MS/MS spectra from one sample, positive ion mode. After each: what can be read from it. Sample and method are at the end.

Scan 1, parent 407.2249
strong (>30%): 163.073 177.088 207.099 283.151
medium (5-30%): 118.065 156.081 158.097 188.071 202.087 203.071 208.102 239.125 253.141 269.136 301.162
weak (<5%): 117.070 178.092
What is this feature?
C15H31N6O7+; most likely C15H30N6O7 as [M+H]+. No structure assigned. Elutes at 4.0 min.
Candidates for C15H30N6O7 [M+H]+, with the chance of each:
COCOCN(COC)c1nc(N(CO)COC)nc(N(COC)COC)n1, p=0.49
something else, p=0.51
Peak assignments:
301.162 C11H21N6O4+
207.099 C8H11N6O+
202.087 C12H12NO2+
188.071 C11H10NO2+
177.088 C7H9N6+
163.073 C6H7N6+
158.097 C11H12N+
156.081 C11H10N+
118.065 C8H8N+
117.070 C9H9+

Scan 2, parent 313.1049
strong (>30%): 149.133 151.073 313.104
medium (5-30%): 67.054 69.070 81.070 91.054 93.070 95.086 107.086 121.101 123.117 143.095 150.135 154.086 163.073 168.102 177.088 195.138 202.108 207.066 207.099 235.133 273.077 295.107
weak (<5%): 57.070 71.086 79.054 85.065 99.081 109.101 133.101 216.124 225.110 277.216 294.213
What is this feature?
Best ion formula, uncertain: C16H18NaO5+. Elutes at 4.1 min.
Peak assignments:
313.104 precursor
207.066 C11H11O4+
177.088 C9H14NaO2+
163.073 C8H12NaO2+
151.073 C7H12NaO2+
133.101 C10H13+
123.117 C9H15+
121.101 C9H13+
109.101 C8H13+
107.086 C8H11+
99.081 C6H11O+
95.086 C7H11+
93.070 C7H9+
91.054 C7H7+
85.065 C5H9O+
81.070 C6H9+
79.054 C6H7+
71.086 C5H11+
69.070 C5H9+
67.054 C5H7+
57.070 C4H9+

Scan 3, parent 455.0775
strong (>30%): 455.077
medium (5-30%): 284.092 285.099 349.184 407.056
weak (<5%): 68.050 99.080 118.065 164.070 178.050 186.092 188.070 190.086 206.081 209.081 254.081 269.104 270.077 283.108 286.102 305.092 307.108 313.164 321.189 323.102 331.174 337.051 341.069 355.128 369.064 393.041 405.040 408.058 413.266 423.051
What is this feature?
Fragments with one fitting formula: 118.065 C8H8N+, 99.080 C6H11O+. Elutes at 4.1 min.

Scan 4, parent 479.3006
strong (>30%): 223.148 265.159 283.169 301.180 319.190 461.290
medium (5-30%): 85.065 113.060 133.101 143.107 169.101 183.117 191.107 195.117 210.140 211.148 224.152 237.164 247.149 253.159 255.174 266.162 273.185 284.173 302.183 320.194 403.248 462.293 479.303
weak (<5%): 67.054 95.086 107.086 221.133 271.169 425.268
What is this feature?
C27H43O7+; most likely C27H42O7 as [M+H]+. No structure assigned. Class: Steroids and steroid derivatives. Elutes at 4.0 min.
Peak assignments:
479.303 precursor
461.290 C27H41O6+
425.268 C27H37O4+
403.248 C24H35O5+
319.190 C19H27O4+
301.180 C19H25O3+
273.185 C18H25O2+
271.169 C18H23O2+
255.174 C18H23O+
253.159 C18H21O+
247.149 C19H19+
237.164 C18H21+
223.148 C17H19+
221.133 C17H17+
211.148 C16H19+
210.140 C16H18+•
195.117 C15H15+
191.107 C12H15O2+
183.117 C14H15+
169.101 C13H13+
143.107 C8H15O2+
133.101 C10H13+
113.060 C6H9O2+
107.086 C8H11+
95.086 C7H11+
85.065 C5H9O+
67.054 C5H7+

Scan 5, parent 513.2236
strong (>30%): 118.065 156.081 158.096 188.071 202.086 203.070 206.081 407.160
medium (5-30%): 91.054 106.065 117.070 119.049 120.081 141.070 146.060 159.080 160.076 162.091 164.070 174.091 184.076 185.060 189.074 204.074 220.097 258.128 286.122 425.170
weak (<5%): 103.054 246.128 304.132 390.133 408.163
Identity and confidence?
Best ion formula, uncertain: C27H33N2O8+. Elutes at 4.1 min.
Peak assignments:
425.170 C23H25N2O6+
407.160 C23H23N2O5+
286.122 C20H16NO+
258.128 C19H16N+
246.128 C18H16N+
220.097 C12H14NO3+
206.081 C11H12NO3+
203.070 C12H11O3+
202.086 C12H12NO2+
188.071 C11H10NO2+
185.060 C12H9O2+
184.076 C12H10NO+
174.091 C11H12NO+
164.070 C9H10NO2+
162.091 C10H12NO+
160.076 C10H10NO+
159.080 C11H11O+
158.096 C11H12N+
156.081 C11H10N+
146.060 C9H8NO+
141.070 C11H9+
120.081 C8H10N+
119.049 C8H7O+
118.065 C8H8N+
117.070 C9H9+
106.065 C7H8N+
103.054 C8H7+
91.054 C7H7+

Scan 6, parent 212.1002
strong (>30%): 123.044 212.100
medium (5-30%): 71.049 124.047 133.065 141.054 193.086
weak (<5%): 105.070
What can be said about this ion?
Fragments with one fitting formula: 71.049 C4H7O+. Candidate ion formulas, none certain: C7H15N3NaO3+, score 0.10. Elutes at 4.2 min.

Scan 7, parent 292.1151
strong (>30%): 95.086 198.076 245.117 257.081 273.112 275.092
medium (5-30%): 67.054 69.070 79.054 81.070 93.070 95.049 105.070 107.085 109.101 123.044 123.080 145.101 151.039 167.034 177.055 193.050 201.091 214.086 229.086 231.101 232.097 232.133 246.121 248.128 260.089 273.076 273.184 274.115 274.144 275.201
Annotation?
Best ion formula, uncertain: C13H19NNaO5+. A better scan would help confirm this. Elutes at 4.1 min.

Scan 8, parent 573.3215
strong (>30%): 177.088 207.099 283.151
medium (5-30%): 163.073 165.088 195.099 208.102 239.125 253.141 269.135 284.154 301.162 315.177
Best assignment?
Best ion formula, uncertain: C36H45O6+. This ion alone may not settle the call. Much of the strong signal is not assigned to this ion. Elutes at 4.2 min.

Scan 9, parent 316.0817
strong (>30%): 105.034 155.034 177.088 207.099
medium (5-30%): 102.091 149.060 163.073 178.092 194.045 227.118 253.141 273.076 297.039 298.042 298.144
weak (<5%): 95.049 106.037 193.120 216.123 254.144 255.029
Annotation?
Best ion formula, uncertain: C16H14NO6+. This ion alone may not settle the call. Elutes at 4.0 min.
Peak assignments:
273.076 C15H13O5+
194.045 C9H8NO4+
155.034 C7H7O4+
149.060 C9H9O2+
105.034 C7H5O+
95.049 C6H7O+

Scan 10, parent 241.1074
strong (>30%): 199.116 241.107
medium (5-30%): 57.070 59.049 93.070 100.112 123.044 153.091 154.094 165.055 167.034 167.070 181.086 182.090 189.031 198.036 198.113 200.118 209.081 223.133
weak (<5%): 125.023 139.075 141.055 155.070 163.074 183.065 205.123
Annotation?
Best ion formula, uncertain: C12H17O5+. Much of the strong signal is not assigned to this ion. Elutes at 4.1 min.

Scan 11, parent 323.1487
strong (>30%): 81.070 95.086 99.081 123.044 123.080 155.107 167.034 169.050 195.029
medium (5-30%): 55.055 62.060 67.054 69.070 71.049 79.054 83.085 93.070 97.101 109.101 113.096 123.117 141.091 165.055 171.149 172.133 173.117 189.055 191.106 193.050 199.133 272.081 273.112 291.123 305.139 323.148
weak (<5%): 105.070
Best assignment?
Tentatively COC1CCCC(C)OC(=O)Cc2cc(O)cc(O)c2C(=O)C1 (C17H22O6, [M+H]+). Elutes at 4.1 min.
Candidates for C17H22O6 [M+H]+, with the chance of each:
COC1CCCC(C)OC(=O)Cc2cc(O)cc(O)c2C(=O)C1, p=0.58
COC1CCC(=O)c2c(O)cc(O)cc2CC(=O)OC(C)CC1, p=0.05
something else, p=0.37
Peak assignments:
323.148 precursor
305.139 C17H21O5+
291.123 C16H19O5+
273.112 C16H17O4+
199.133 C11H19O3+
195.029 C9H7O5+
193.050 C10H9O4+
191.106 C12H15O2+
189.055 C11H9O3+
173.117 C9H17O3+
169.050 C8H9O4+
167.034 C8H7O4+
165.055 C9H9O3+
155.107 C9H15O2+
141.091 C8H13O2+
123.117 C9H15+
123.080 C8H11O+
123.044 C7H7O2+
113.096 C7H13O+
109.101 C8H13+
105.070 C8H9+
99.081 C6H11O+
97.101 C7H13+
95.086 C7H11+
93.070 C7H9+
83.085 C6H11+
81.070 C6H9+
79.054 C6H7+
71.049 C4H7O+
69.070 C5H9+
67.054 C5H7+
55.055 C4H7+

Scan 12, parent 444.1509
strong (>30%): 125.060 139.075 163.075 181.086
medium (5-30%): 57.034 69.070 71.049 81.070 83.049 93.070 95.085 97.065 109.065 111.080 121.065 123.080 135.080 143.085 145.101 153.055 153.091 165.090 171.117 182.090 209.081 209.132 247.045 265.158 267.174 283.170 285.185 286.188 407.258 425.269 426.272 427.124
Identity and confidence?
Best ion formula, uncertain: C20H30NO6S2+. This ion alone may not settle the call. Elutes at 4.1 min.
Peak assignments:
427.124 C20H27O6S2+
285.185 C19H25O2+
283.170 C19H23O2+
267.174 C19H23O+
265.158 C19H21O+
247.045 C10H15O3S2+
209.132 C16H17+
209.081 C11H13O4+
181.086 C10H13O3+
171.117 C13H15+
165.090 C10H13O2+
163.075 C10H11O2+
153.091 C9H13O2+
153.055 C8H9O3+
145.101 C11H13+
143.085 C11H11+
139.075 C8H11O2+
135.080 C9H11O+
125.060 C7H9O2+
123.080 C8H11O+
121.065 C8H9O+
111.080 C7H11O+
109.065 C7H9O+
97.065 C6H9O+
95.085 C7H11+
93.070 C7H9+
83.049 C5H7O+
81.070 C6H9+
71.049 C4H7O+
69.070 C5H9+
57.034 C3H5O+

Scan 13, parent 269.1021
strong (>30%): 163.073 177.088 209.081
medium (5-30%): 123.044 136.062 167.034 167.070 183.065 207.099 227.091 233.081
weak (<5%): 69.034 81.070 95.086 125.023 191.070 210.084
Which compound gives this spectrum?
C13H17O6+; most likely C13H16O6 as [M+H]+. No structure assigned. Much of the strong signal is not assigned to this ion. Elutes at 4.1 min.

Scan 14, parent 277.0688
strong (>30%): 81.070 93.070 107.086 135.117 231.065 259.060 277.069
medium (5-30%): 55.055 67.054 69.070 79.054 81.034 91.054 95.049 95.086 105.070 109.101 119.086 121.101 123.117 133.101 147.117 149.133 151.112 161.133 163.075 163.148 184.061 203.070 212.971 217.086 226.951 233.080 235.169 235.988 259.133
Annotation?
Composition C12H14NaO6+; not identified further. This ion alone may not settle the call. Elutes at 4.1 min.
Peak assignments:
277.069 precursor
203.070 C12H11O3+
163.075 C10H11O2+
121.101 C9H13+
119.086 C9H11+
109.101 C8H13+
107.086 C8H11+
105.070 C8H9+
95.086 C7H11+
95.049 C6H7O+
93.070 C7H9+
91.054 C7H7+
81.070 C6H9+
81.034 C5H5O+
79.054 C6H7+
69.070 C5H9+
67.054 C5H7+
55.055 C4H7+

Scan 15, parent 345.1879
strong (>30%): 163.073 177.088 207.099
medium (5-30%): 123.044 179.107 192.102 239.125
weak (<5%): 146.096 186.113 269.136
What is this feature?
Best ion formula, uncertain: C13H25N6O5+. This ion alone may not settle the call. Elutes at 4.2 min.
Peak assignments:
269.136 C10H17N6O3+
239.125 C9H15N6O2+
186.113 C9H16NO3+
177.088 C7H9N6+
163.073 C6H7N6+
146.096 C10H12N+
123.044 C7H7O2+

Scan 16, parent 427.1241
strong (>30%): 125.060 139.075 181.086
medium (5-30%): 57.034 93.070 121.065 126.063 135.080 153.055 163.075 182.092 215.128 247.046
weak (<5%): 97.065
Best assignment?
Best ion formula, uncertain: C20H27O6S2+. This ion alone may not settle the call. Elutes at 4.1 min.
Peak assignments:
247.046 C10H15O3S2+
215.128 C11H19O4+
181.086 C10H13O3+
163.075 C10H11O2+
153.055 C8H9O3+
139.075 C8H11O2+
135.080 C9H11O+
125.060 C7H9O2+
121.065 C8H9O+
97.065 C6H9O+
93.070 C7H9+
57.034 C3H5O+

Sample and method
Source: Alternaria
MS platform: Q Exactive
Sample: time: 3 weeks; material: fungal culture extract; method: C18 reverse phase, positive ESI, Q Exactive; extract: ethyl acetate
Project: Chemical and Genetic Fungal Diversity
